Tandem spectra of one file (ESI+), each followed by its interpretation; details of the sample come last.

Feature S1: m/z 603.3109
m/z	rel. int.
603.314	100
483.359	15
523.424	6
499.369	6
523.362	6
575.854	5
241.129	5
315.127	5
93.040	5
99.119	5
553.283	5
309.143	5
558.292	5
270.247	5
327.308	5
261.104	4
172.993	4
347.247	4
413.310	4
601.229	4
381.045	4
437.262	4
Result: Losses from the precursor: CH3NO to 558.292. Formula: undetermined. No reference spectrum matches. RT = 7.2 min

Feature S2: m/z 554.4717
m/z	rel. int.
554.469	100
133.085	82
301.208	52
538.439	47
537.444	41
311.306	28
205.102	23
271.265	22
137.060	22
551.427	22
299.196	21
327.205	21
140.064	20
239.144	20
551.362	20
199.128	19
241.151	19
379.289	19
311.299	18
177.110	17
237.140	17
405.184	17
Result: Losses from the precursor: NH3 to 537.444. Formula: undetermined. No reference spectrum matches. RT = 7.9 min

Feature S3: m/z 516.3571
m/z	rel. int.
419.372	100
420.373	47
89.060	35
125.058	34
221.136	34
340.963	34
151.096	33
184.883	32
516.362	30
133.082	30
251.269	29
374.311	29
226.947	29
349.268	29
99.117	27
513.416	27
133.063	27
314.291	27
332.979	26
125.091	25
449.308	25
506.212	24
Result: Low-mass fragments fit 99.117 C7H15+, 89.060 C4H9O2+. Commonly read as 89.060 (polyethylene glycol unit), though other structures fit. Formula: undetermined. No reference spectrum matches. RT = 8.1 min

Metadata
Sample origin: Homo sapiens
MS platform: maXis
Clinical group: healthy
Material: skin swab, Foot
Time: week 9
Method: C18 positive ESI, maXis Q-TOF
Treatment: personal products resumed
Dataset: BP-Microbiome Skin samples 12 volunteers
